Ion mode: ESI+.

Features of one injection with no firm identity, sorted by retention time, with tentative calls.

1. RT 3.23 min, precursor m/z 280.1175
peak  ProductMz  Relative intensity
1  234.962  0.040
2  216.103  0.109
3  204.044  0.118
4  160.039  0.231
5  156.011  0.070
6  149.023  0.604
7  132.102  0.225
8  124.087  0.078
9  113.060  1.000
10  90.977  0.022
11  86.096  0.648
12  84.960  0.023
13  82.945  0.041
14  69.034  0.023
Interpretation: [M+H]+ of C14H17NO5; a weak lead is 2-[[(1S)-1-carboxy-3-methylbutyl]carbamoyl]benzoic acid, CC(C)CC(NC(=O)c1ccccc1C(=O)O)C(=O)O or something close to it.
Assigned peaks: 86.096: C5H12N+; 113.060: C6H9O2+; 132.102: C6H14NO2+; 149.023: C8H5O3+; 160.039: C9H6NO2+; 216.103: C13H14NO2+ (loss of CH2O2 + H2O)
Chance of each structure for C14H17NO5 [M+H]+: 2-[[(1S)-1-carboxy-3-methylbutyl]carbamoyl]benzoic acid, CC(C)CC(NC(=O)c1ccccc1C(=O)O)C(=O)O 62%; CCC(C)C(NC(=O)c1ccccc1C(=O)O)C(=O)O (in silico) 3%; other 35%

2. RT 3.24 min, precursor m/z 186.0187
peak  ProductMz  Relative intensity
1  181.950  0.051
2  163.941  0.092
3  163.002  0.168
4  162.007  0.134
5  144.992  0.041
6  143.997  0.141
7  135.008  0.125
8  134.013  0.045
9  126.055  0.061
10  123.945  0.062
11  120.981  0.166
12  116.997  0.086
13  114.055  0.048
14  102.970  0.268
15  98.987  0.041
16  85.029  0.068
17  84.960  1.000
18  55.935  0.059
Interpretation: Probably not a sample metabolite as such: calcium adduct ion, CaC4H8N3O3+.

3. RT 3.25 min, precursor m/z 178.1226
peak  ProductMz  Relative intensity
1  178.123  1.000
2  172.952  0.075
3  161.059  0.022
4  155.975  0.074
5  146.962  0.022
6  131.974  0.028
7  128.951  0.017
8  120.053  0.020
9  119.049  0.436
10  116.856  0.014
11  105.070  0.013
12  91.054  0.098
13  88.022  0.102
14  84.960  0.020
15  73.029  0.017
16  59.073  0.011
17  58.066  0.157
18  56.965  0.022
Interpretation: Ion formula C11H16NO+; adduct and structure open. A better scan would help confirm this.
Assigned peaks: 58.066: C3H8N+; 91.054: C7H7+ (loss of C4H9NO); 119.049: C8H7O+ (loss of C3H9N); 178.123: precursor
Chance of each structure for C11H16NO [M]+: (2-formylphenyl)methyl-trimethylazanium, C[N+](C)(C)Cc1ccccc1C=O 30%; (3-formylphenyl)methyl-trimethylazanium, C[N+](C)(C)Cc1cccc(C=O)c1 25%; trimethyl(phenacyl)azanium, C[N+](C)(C)CC(=O)c1ccccc1 9%; (4-formylphenyl)methyl-trimethylazanium, C[N+](C)(C)Cc1ccc(C=O)cc1 7%; other 29%

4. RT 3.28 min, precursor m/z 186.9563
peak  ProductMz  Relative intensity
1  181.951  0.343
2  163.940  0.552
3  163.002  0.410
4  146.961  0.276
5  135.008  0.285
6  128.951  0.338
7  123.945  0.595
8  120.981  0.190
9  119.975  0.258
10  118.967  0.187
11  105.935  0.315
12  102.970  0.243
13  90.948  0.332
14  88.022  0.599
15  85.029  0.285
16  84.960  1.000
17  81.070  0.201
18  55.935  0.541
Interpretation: Likely inorganic or metal-containing ion.

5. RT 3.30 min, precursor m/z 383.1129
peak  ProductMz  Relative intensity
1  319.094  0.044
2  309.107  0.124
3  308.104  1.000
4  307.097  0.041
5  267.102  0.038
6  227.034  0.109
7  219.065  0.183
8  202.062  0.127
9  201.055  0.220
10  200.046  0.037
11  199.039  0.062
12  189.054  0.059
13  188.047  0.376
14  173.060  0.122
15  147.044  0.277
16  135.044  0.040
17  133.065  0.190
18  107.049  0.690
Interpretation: Best ion formula, uncertain: C21H19O7+.
Assigned peaks: 107.049: C7H7O+; 133.065: C9H9O+; 147.044: C9H7O2+; 173.060: C11H9O2+; 188.047: C11H8O3+•; 189.054: C11H9O3+; 199.039: C12H7O3+; 201.055: C12H9O3+; 202.062: C12H10O3+•; 219.065: C12H11O4+; 227.034: C13H7O4+; 307.097: C19H15O4+ (loss of C2H4O3); 308.104: C19H16O4+•

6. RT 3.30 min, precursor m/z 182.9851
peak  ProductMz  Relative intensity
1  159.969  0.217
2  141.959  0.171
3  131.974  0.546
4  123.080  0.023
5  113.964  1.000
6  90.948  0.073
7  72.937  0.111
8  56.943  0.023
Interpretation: Likely inorganic or metal-containing ion.

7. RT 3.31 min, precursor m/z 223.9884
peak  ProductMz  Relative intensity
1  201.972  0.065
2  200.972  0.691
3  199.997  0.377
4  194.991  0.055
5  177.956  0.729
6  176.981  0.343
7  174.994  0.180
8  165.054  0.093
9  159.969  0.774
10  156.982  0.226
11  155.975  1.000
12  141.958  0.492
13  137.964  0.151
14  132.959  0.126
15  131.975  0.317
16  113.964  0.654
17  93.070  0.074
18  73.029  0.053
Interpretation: Likely inorganic or metal-containing ion.

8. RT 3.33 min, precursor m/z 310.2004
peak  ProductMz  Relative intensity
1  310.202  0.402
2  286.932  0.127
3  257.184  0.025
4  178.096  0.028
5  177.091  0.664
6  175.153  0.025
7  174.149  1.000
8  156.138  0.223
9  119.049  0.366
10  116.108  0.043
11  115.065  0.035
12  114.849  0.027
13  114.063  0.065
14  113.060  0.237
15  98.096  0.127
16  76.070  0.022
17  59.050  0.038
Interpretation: Best ion formula, uncertain: C17H28NO4+.
Assigned peaks: 98.096: C6H12N+; 113.060: C6H9O2+; 116.108: C6H14NO+; 119.049: C8H7O+; 156.138: C9H18NO+; 174.149: C9H20NO2+; 177.091: C11H13O2+; 310.202: precursor

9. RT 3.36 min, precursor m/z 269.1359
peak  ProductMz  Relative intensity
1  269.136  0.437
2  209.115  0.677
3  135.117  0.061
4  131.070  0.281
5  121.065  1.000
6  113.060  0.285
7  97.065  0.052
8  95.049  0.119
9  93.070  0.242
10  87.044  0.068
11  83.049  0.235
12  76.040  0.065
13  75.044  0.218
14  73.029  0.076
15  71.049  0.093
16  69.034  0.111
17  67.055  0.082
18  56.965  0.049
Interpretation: Ion C12H22NaO5+, likely [M+Na]+ of C12H22O5; structure open. This ion alone may not settle the call.
Assigned peaks: 67.055: C5H7+; 69.034: C4H5O+; 71.049: C4H7O+; 73.029: C3H5O2+; 75.044: C3H7O2+; 83.049: C5H7O+; 87.044: C4H7O2+; 93.070: C7H9+; 95.049: C6H7O+; 97.065: C6H9O+; 113.060: C6H9O2+; 121.065: C8H9O+; 131.070: C6H11O3+; 135.117: C10H15+; 209.115: C10H18NaO3+ (loss of C2H4O2); 269.136: precursor

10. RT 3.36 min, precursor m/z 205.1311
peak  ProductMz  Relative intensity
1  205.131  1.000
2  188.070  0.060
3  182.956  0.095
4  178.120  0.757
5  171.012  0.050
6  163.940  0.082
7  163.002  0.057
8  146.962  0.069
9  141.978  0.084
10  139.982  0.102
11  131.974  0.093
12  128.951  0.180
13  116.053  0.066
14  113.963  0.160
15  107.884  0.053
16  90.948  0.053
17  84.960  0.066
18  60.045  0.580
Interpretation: Ion formula C10H18N2NaO+; adduct and structure open. A better scan would help confirm this.
Assigned peaks: 60.045: C2H6NO+; 178.120: C9H17NNaO+ (loss of HCN); 205.131: precursor

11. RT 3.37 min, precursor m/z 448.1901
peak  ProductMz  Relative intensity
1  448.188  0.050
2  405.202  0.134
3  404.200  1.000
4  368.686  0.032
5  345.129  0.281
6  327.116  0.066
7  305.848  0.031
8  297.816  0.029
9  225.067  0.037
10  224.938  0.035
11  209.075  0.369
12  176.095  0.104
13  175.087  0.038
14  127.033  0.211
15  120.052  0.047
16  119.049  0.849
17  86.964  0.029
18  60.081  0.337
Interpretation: Losses from the precursor: CO2 to 404.200. Ranked ion formulas (unconfirmed): C22H30N3O5S+ 0.65. The first would be C22H29N3O5S as [M+H]+. Under C22H30N3O5S+: peaks explained: 404.200 C21H30N3O3S+, 327.116 C18H19N2O2S+, 209.075 C10H13N2OS+, 127.033 C5H7N2S+, 119.049 C8H7O+, 60.081 C3H10N+.

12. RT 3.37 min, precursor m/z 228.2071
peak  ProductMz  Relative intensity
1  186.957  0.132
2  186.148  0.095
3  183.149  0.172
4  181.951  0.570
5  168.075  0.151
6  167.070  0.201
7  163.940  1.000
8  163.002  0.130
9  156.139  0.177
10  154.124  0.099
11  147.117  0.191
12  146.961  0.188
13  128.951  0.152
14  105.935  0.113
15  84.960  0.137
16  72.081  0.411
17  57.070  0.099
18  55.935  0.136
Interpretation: Best ion formula, uncertain: C12H26N3O+. A better scan would help confirm this.

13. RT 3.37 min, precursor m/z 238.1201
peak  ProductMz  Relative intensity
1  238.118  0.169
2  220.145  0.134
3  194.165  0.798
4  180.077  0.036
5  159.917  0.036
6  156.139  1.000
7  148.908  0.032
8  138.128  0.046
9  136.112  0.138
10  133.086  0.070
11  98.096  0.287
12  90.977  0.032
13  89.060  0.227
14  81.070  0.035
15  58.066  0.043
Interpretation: By mass alone: 156.139 C9H18NO+, 136.112 C9H14N+, 133.086 C6H13O3+, 98.096 C6H12N+, 89.060 C4H9O2+. Commonly read as 89.060 (polyethylene glycol unit), though other structures fit.

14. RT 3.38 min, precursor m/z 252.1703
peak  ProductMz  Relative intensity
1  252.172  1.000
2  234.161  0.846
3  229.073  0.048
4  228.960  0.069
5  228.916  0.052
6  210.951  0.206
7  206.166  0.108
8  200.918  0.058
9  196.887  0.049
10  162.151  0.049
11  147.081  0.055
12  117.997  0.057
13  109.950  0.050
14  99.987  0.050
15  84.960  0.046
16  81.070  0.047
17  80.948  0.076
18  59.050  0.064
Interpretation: Losses from the precursor: H2O to 234.161, CH2O2 to 206.166. Ranked ion formulas (unconfirmed): C13H22N3O2+ 0.87. The first would be C13H21N3O2 as [M+H]+. Under C13H22N3O2+: assigned ions: 234.161 C13H20N3O+, 206.166 C12H20N3+, 147.081 C10H11O+, 81.070 C6H9+, 59.050 C3H7O+.

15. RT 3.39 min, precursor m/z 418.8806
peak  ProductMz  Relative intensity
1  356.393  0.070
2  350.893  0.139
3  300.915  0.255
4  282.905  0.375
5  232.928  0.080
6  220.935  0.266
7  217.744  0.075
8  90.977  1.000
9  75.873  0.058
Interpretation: Likely inorganic or metal-containing ion.

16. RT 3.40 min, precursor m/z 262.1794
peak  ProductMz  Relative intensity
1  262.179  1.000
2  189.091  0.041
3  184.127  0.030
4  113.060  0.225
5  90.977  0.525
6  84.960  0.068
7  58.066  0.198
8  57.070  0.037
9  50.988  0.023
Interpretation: Ion formula C16H24NO2+; adduct and structure open. A better scan would help confirm this.

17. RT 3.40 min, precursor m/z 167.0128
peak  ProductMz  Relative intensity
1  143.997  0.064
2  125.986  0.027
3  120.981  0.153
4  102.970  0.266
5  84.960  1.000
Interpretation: Likely inorganic or metal-containing ion.

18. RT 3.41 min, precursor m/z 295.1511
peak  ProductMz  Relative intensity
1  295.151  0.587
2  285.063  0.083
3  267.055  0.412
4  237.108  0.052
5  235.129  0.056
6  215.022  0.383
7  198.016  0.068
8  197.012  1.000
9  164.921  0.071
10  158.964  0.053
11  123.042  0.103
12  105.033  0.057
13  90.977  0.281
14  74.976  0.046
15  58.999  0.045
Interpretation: Best ion formula, uncertain: C14H24NaO5+. This ion alone may not settle the call. Much of the strong signal is not assigned to this ion.

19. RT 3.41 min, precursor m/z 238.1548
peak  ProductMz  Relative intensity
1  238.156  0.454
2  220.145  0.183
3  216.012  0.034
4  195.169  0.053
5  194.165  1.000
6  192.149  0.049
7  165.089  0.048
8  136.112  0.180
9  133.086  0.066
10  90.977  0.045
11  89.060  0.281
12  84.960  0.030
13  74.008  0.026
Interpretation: Ion C12H20N3O2+, likely [M+H]+ of C12H19N3O2; structure open.
Assigned peaks: 136.112: C9H14N+; 192.149: C11H18N3+ (loss of CH2O2); 194.165: C11H20N3+ (loss of CO2); 220.145: C12H18N3O+ (loss of H2O); 238.156: precursor

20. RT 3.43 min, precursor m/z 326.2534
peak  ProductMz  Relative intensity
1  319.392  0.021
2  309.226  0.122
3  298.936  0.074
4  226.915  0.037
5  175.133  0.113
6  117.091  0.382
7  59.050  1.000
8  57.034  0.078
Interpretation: [M+NH4]+ of C15H32O6, probably PPG (5), CC(O)COC(C)COC(C)COC(C)COC(C)CO. Likely class: Organooxygen compounds.
Assigned peaks: 57.034: C3H5O+; 59.050: C3H7O+; 117.091: C6H13O2+; 175.133: C9H19O3+; 309.226: C15H33O6+ (loss of NH3)
Chance of each structure for C15H32O6 [M+NH4]+: PPG (5), CC(O)COC(C)COC(C)COC(C)COC(C)CO 71%; OCCCOCCCOCCCOCCCOCCCO 9%; CC(O)COCC(C)OC(C)COCC(C)OC(C)CO 3%; other 17%

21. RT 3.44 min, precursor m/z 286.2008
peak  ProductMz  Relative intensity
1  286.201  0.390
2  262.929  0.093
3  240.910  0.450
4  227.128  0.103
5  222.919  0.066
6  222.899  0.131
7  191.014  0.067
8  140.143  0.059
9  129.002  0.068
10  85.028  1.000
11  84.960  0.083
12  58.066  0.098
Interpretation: Ion formula C15H28NO4+; adduct and structure open. A better scan would help confirm this.
Assigned peaks: 58.066: C3H8N+; 85.028: C4H5O2+; 140.143: C9H18N+; 227.128: C12H19O4+ (loss of C3H9N); 286.201: precursor

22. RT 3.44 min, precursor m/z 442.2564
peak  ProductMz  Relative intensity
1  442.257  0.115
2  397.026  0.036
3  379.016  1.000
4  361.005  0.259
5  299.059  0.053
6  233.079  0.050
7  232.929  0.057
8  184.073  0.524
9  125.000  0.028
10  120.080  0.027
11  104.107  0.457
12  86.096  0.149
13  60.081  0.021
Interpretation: Best ion formula, uncertain: C19H41NO8P+. Much of the strong signal is not assigned to this ion.

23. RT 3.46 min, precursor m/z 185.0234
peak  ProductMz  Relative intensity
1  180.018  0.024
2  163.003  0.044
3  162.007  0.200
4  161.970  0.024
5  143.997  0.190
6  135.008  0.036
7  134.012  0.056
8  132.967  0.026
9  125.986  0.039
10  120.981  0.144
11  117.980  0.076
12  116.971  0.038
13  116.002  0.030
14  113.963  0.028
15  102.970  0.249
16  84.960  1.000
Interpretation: Probably not a sample metabolite as such: calcium adduct ion, CaC5H9N2O3+.

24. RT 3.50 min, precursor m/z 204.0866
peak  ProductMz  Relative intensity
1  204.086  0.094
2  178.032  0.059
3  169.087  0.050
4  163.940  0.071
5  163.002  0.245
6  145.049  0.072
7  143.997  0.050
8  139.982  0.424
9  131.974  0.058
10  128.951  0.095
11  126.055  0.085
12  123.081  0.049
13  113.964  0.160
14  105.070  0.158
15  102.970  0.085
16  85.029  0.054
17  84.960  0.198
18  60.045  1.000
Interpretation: Best ion formula, uncertain: C8H14NO5+. The call may need more than this one scan.

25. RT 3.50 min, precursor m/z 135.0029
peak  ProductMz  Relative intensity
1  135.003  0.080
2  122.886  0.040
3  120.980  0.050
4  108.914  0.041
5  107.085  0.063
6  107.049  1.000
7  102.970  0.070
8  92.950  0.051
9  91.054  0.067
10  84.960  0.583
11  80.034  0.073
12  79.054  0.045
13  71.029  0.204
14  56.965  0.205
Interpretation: Unknown.
